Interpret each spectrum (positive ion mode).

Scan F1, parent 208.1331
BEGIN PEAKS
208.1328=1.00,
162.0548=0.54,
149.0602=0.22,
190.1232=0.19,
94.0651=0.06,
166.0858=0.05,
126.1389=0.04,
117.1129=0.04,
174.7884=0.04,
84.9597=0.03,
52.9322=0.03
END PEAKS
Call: Composition C12H18NO2+; not identified further. Eluted at 106 s.

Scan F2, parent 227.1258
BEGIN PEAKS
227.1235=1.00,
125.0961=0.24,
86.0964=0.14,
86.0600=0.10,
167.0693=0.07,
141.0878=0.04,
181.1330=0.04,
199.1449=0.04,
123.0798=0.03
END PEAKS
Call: Low-mass fragments fit 86.0964 C5H12N+. No confident formula. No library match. Eluted at 107 s.

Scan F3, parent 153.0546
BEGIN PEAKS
125.0598=1.00 <C7H9O2+>,
153.0547=0.46 <C8H9O3+ (precursor)>,
110.0361=0.40 <C6H6O2+•>,
107.0855=0.34,
93.0699=0.33,
95.0491=0.31 <C6H7O+>,
135.0804=0.24,
111.0804=0.16,
109.0648=0.15 <C7H9O+>,
111.0442=0.15 <C6H7O2+>,
79.0544=0.13 <C6H7+>,
107.0491=0.11 <C7H7O+>,
95.0129=0.11 <C5H3O2+>,
83.0495=0.08 <C5H7O+>,
81.0700=0.08 <C6H9+>,
69.0337=0.08 <C4H5O+>,
111.9683=0.07,
67.0546=0.06 <C5H7+>,
125.0961=0.06,
57.0341=0.05 <C3H5O+>,
55.0546=0.05 <C4H7+>,
97.0648=0.05 <C6H9O+>,
55.0184=0.05 <C3H3O+>,
91.0541=0.05 <C7H7+>,
56.9652=0.05,
82.0417=0.04
END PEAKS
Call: Ion C8H9O3+, likely [M+H]+ of C8H8O3; structure open. (p = 0.79). Eluted at 110 s.
Chance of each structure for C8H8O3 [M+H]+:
Vanillin, COc1cc(C=O)ccc1O: 0.09
2-Hydroxy-5-methoxybenzaldehyde, COc1ccc(O)c(C=O)c1: 0.08
Ortho-Vanillin, COc1cccc(C=O)c1O: 0.05
2-hydroxy-4-methoxybenzaldehyde, COc1ccc(C=O)c(O)c1: 0.04
not listed: 0.74

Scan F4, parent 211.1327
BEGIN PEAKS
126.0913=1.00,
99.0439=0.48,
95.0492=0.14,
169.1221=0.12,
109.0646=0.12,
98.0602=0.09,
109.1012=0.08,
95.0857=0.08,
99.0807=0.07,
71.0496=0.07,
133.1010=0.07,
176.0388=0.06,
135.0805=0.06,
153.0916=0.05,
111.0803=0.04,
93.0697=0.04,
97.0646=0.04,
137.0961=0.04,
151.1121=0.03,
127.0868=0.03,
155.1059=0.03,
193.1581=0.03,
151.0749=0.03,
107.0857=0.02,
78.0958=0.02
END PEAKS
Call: Ion C12H19O3+, likely [M+H]+ of C12H18O3; structure open. Eluted at 114 s.

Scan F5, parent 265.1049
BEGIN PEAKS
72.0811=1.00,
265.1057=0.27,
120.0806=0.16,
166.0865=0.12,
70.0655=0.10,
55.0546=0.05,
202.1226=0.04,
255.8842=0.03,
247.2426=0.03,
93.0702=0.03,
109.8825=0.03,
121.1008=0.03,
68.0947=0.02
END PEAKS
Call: Low-mass fragments fit 120.0806 C8H10N+, 72.0811 C4H10N+, 70.0655 C4H8N+, 55.0546 C4H7+. No confident formula. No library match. Eluted at 115 s.

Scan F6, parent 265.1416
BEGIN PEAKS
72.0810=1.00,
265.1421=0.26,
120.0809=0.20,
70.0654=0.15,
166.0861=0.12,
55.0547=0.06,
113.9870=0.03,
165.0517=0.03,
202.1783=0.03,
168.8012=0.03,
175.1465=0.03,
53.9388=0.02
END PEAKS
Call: Low-mass fragments fit 120.0809 C8H10N+, 72.0810 C4H10N+, 70.0654 C4H8N+. No confident formula. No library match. Eluted at 115 s.

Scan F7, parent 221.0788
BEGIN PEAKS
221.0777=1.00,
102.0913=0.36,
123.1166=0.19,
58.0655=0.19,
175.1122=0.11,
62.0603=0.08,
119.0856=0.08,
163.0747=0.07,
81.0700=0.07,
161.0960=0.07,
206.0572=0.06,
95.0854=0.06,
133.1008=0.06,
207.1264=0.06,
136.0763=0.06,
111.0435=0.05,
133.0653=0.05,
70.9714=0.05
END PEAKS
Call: Low-mass fragments fit 133.1008 C10H13+, 119.0856 C9H11+, 111.0435 C6H7O2+, 102.0913 C5H12NO+, 95.0854 C7H11+, 81.0700 C6H9+, 62.0603 C2H8NO+, 58.0655 C3H8N+. No confident formula. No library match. Eluted at 118 s.

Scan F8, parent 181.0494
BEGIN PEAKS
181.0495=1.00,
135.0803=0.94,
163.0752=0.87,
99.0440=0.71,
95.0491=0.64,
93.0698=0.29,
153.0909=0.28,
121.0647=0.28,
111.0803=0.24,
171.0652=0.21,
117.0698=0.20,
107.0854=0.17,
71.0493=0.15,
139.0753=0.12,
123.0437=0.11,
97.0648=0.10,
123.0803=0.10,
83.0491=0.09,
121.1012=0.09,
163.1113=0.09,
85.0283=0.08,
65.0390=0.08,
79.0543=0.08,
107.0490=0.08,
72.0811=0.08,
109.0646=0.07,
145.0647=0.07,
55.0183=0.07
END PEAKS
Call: Composition C9H9O4+; not identified further. Eluted at 120 s.

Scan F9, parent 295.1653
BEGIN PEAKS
136.0756=1.00 <C8H10NO+>,
295.1679=0.36 <C15H23N2O4+ (precursor)>,
86.0964=0.29 <C5H12N+>,
195.1123=0.08 <C10H15N2O2+>,
119.0493=0.06 <C8H7O+>,
178.0152=0.04,
272.2847=0.03,
121.0647=0.03,
84.0811=0.03,
55.0548=0.03
END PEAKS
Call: Likely Ile-Tyr, CCC(C)C(N)C(=O)NC(Cc1ccc(O)cc1)C(=O)O or a close isomer (C15H22N2O4, [M+H]+). Likely class: Carboxylic acids and derivatives. (p = 0.73). Eluted at 120 s.
Chance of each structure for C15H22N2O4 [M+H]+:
H-Leu-Tyr-OH, CC(C)CC(N)C(=O)NC(Cc1ccc(O)cc1)C(=O)O: 0.30
Ile-Tyr, CCC(C)C(N)C(=O)NC(Cc1ccc(O)cc1)C(=O)O: 0.06
H-Tyr-Leu-OH, CC(C)CC(NC(=O)C(N)Cc1ccc(O)cc1)C(=O)O: 0.06
not listed: 0.58

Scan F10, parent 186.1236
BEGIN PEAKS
60.0561=1.00,
154.0579=0.68,
126.0629=0.24,
155.0658=0.19,
186.1237=0.18 <C8H16N3O2+ (precursor)>,
71.0858=0.16 <C5H11+>,
99.0804=0.11 <C6H11O+>,
153.0546=0.11,
125.0597=0.09 <C7H9O2+>,
158.1286=0.07 <C7H16N3O+>,
116.1069=0.06 <C6H14NO+>,
171.0603=0.04,
111.0396=0.03,
140.0424=0.02
END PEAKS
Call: Ion C8H16N3O2+, likely [M+H]+ of C8H15N3O2; structure open. (p = 0.76). Eluted at 121 s.

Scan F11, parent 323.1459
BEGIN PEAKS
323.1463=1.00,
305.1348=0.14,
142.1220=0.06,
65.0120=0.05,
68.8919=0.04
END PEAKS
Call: Best ion formula, uncertain: C15H24NaO6+. A better scan would help confirm this. Eluted at 121 s.

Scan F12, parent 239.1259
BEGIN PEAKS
239.1250=1.00 <C11H20NaO4+ (precursor)>,
221.1150=0.10 <C11H18NaO3+>,
99.0440=0.07 <C5H7O2+>,
121.0642=0.05 <C8H9O+>,
179.1069=0.04 <C11H15O2+>,
170.7910=0.04,
105.0693=0.04 <C8H9+>,
83.9619=0.03,
115.9717=0.03
END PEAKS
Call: Best ion formula, uncertain: C11H20NaO4+. A better scan would help confirm this. (p = 0.80). Eluted at 122 s.

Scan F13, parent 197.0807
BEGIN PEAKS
151.0390=1.00 <C8H7O3+>,
179.0702=0.34 <C10H11O3+>,
73.0287=0.27 <C3H5O2+>,
125.0597=0.26 <C7H9O2+>,
197.0813=0.09 <C10H13O4+ (precursor)>,
182.0573=0.04,
126.0549=0.03,
179.1059=0.03,
151.0752=0.03,
137.0598=0.03,
55.0183=0.02,
149.0597=0.02
END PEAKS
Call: [M+H]+ of C10H12O4; best candidate, uncertain: beta-Hydroxypropiovanillone, COc1cc(C(=O)CCO)ccc1O. Likely class: Organooxygen compounds. (p = 0.58). Eluted at 122 s.
Chance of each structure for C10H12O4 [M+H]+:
beta-Hydroxypropiovanillone, COc1cc(C(=O)CCO)ccc1O: 0.58
3-hydroxy-1-(3-hydroxy-4-methoxyphenyl)propan-1-one, COc1ccc(C(=O)CCO)cc1O: 0.03
not listed: 0.39

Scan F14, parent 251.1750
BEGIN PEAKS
251.1752=1.00 <C14H23N2O2+ (precursor)>,
151.1226=0.18 <C9H15N2+>,
101.0596=0.08 <C5H9O2+>,
60.0559=0.07,
192.1014=0.07 <C11H14NO2+>,
223.0961=0.05,
55.0546=0.04 <C4H7+>,
191.0700=0.03,
192.0769=0.03,
219.1025=0.02,
164.1079=0.02 <C10H14NO+>,
233.1167=0.02,
62.9894=0.02,
210.0691=0.02,
150.0537=0.02,
66.0183=0.02,
53.9226=0.01,
58.0654=0.01 <C3H8N+>
END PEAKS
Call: Best ion formula, uncertain: C14H23N2O2+. (p = 0.75). Eluted at 124 s.

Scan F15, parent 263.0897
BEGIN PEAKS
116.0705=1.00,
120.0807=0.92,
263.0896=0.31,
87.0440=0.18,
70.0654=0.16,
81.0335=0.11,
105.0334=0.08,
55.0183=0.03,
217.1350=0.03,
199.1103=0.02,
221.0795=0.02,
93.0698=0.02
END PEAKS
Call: Low-mass fragments fit 120.0807 C8H10N+, 116.0705 C5H10NO2+, 87.0440 C4H7O2+, 81.0335 C5H5O+, 70.0654 C4H8N+. No confident formula. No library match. Eluted at 126 s.

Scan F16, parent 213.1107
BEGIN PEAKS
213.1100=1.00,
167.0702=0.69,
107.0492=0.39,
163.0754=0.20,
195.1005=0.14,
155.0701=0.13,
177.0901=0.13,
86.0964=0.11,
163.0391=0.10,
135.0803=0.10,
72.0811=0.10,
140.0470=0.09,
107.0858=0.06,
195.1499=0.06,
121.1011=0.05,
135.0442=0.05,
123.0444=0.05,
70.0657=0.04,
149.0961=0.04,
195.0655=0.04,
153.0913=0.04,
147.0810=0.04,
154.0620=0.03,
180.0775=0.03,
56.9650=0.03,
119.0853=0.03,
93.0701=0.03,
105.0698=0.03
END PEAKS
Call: Losses from the precursor: H2O to 195.1005, 2 H2O to 177.0901. Low-mass fragments fit 167.0702 C9H11O3+, 155.0701 C8H11O3+, 153.0913 C9H13O2+, 149.0961 C10H13O+, 135.0803 C9H11O+, 123.0444 C7H7O2+, 107.0858 C8H11+, 107.0492 C7H7O+, 72.0811 C4H10N+. No confident formula. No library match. Eluted at 126 s.

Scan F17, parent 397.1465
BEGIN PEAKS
397.1458=1.00 <C17H26NaO9+ (precursor)>,
235.0941=0.16 <C11H16NaO4+>,
234.0862=0.12 <C11H15NaO4+•>,
185.0424=0.04 <C6H10NaO5+>,
329.2231=0.04,
274.1577=0.04,
153.8288=0.03,
274.8406=0.03,
126.0538=0.03,
65.9862=0.03,
63.0119=0.03
END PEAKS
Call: Ion C17H26NaO9+, likely [M+Na]+ of C17H26O9; structure open. A better scan would help confirm this. (p = 0.81). Eluted at 127 s.
Chance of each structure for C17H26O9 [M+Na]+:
Dihydrosyringin, COc1cc(CCCO)cc(OC)c1OC1OC(CO)C(O)C(O)C1O: 0.20
COc1cc(CCCO)cc(CO)c1OC1OC(CO)C(O)C(O)C1O: 0.07
not listed: 0.73

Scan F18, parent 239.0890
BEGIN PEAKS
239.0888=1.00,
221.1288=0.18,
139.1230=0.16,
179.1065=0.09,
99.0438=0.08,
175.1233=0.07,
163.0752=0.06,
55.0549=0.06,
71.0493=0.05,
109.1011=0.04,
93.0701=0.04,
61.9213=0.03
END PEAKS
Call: Composition C10H16NaO5+; not identified further. Another ion of the same compound would help confirm this. Eluted at 128 s.

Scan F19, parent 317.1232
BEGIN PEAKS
102.0913=1.00,
194.0573=0.62 <C10H10O4+•>,
103.0946=0.50,
209.0807=0.47 <C11H13O4+>,
197.0807=0.46 <C10H13O4+>,
185.0806=0.36 <C9H13O4+>,
167.0701=0.24 <C9H11O3+>,
263.0916=0.22 <C14H15O5+>,
182.0575=0.21 <C9H10O4+•>,
124.1198=0.19,
178.0621=0.17 <C10H10O3+•>,
123.1171=0.17 <C9H15+>,
153.0543=0.14 <C8H9O3+>,
251.0915=0.13 <C13H15O5+>,
115.0389=0.12 <C5H7O3+>,
227.0919=0.12 <C11H15O5+>,
81.0336=0.11 <C5H5O+>,
170.0574=0.10 <C8H10O4+•>,
69.0338=0.10 <C4H5O+>,
181.0860=0.09 <C10H13O3+>,
97.0285=0.08 <C5H5O2+>,
281.1023=0.08 <C14H17O6+>,
87.0442=0.08 <C4H7O2+>,
62.0606=0.06,
221.0812=0.06 <C12H13O4+>,
235.0962=0.06 <C13H15O4+>,
81.0700=0.06 <C6H9+>,
166.0627=0.06
END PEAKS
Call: Ion C14H21O8+, likely [M+H]+ of C14H20O8; structure open. (p = 0.95). Eluted at 129 s.

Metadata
Source given for the study: environmental samples
Acquired on: Q Exactive
Run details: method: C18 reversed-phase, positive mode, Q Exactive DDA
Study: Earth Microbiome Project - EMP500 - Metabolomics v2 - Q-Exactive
